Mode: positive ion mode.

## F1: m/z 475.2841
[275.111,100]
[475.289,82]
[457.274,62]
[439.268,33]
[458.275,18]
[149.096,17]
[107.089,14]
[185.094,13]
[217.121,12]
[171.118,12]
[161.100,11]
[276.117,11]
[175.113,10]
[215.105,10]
Best ion formula, uncertain: C28H43O4S+. This scan alone may not settle the call. tR 3.9 min.
Peak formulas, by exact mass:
149.096: C10H13O+
161.100: C8H17OS+
175.113: C12H15O+
215.105: C14H15O2+
275.111: C16H19O2S+
439.268: C28H39O2S+ (loss of 2 H2O)
475.289: C28H43O4S+ precursor
Ranked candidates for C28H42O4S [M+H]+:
Lunacalcipol, C=C1C(=CC=C2CCCC3(C)C(C(C)CC=CS(=O)(=O)C(C)(C)C)=CCC23)CC(O)CC1O, p=0.33
other, p=0.67

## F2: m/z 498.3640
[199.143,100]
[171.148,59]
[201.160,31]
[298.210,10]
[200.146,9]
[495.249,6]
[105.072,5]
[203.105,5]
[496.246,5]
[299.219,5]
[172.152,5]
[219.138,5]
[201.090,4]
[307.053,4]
Likely formula C25H47N5O5 ([M+H]+, ion C25H48N5O5+). Likely class: Carboxylic acids and derivatives. tR 3.7 min.
Peak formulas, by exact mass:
171.148: C9H19N2O+
201.090: C13H13O2+
201.160: C10H21N2O2+
219.138: C14H19O2+
Ranked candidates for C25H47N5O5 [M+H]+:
CC(C)C(C=O)NC(=O)C(NC(=O)C(NC(=O)C(NC(=O)C(N)C(C)C)C(C)C)C(C)C)C(C)C (in silico), p=0.12
other, p=0.88

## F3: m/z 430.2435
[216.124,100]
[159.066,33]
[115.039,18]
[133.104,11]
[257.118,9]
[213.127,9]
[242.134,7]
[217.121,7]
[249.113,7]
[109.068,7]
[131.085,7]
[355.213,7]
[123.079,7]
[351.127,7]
Best ion formula, uncertain: C21H36NO8+. tR 3.3 min.
Peak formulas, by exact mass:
115.039: C5H7O3+
131.085: C10H11+
213.127: C15H17O+
216.124: C10H18NO4+
217.121: C14H17O2+
355.213: C19H31O6+ (loss of C2H5NO2)

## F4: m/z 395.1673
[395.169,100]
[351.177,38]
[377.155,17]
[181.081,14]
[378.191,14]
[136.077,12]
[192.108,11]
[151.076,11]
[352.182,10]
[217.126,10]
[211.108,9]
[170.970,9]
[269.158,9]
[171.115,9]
Mass differences fit CO2 to 351.177. Small ions: 151.076 C9H11O2+. tR 2.9 min.

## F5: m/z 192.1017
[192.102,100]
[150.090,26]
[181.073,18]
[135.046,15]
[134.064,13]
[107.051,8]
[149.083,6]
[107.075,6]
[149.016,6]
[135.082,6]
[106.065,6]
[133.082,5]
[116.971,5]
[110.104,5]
Ion formula C11H14NO2+; adduct and structure open. tR 2.4 min.

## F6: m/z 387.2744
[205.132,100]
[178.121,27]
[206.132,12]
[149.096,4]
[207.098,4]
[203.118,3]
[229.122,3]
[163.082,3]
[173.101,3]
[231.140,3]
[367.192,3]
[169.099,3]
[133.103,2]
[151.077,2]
Best ion formula, uncertain: C20H36N4NaO2+. tR 3.5 min.
Peak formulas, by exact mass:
149.096: C10H13O+
178.121: C9H17NNaO+
205.132: C10H18N2NaO+

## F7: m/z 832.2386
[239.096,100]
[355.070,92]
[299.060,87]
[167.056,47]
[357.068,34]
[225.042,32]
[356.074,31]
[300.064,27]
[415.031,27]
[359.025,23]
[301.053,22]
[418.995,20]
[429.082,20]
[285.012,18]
Reads as siloxane background ion. tR 1.2 min.

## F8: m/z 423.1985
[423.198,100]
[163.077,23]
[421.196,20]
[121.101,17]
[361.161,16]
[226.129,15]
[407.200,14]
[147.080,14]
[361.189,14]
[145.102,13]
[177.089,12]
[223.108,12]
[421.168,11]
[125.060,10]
Best ion formula, uncertain: C20H32NaO8+. This scan alone may not settle the call. tR 3.3 min.

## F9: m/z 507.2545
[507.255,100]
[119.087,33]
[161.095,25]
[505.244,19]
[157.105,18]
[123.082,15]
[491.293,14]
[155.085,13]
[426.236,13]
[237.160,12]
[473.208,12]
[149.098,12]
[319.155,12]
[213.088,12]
Best ion formula, uncertain: C25H40NaO9+. This scan alone may not settle the call. tR 3.8 min.

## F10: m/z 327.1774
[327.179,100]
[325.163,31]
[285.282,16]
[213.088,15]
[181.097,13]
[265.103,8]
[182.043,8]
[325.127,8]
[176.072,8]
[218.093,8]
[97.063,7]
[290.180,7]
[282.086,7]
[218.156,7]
Not annotated. tR 2.6 min.

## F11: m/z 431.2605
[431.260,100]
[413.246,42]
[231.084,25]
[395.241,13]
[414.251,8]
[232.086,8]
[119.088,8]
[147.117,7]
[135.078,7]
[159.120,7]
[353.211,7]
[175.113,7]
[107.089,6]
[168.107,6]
Mass differences fit 2 H2O to 395.241. Small ions: 147.117 C11H15+. tR 3.9 min.

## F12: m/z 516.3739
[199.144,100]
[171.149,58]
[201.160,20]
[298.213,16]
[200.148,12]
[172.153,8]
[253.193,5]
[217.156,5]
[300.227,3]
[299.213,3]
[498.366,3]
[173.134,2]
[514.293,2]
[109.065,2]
Best ion formula, uncertain: C25H50N5O6+. This ion alone may not settle the call. tR 3.8 min.
Peak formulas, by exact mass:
171.149: C9H19N2O+
199.144: C10H19N2O2+
201.160: C10H21N2O2+
298.213: C15H28N3O3+

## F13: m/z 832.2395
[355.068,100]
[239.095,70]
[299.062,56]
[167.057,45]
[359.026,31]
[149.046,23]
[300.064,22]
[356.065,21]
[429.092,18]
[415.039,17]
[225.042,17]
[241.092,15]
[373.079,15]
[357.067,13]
Reads as siloxane background ion. tR 1.7 min.

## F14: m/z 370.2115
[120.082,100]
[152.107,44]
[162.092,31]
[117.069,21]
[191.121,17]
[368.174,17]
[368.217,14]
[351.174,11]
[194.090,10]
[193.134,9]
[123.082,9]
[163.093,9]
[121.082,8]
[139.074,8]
Best ion formula, uncertain: C21H28N3O3+. tR 3.3 min.

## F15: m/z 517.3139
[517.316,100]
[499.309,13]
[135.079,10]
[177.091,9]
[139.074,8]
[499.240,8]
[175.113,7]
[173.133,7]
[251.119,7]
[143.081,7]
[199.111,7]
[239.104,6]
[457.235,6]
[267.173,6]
Ion formula C30H45O7+; adduct and structure open. This scan alone may not settle the call. tR 3.6 min.

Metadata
Species: Atta texana
Mass spectrometer: maXis
Material: ant trash material
Extract: dichloromethane-methanol (2:1)
Setting: trash location TM
Method: C18 reversed phase LC, maXis Q-TOF, ESI positive
Study: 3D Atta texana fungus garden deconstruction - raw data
Tags: Atta texana, Fungus-growing Atta texana
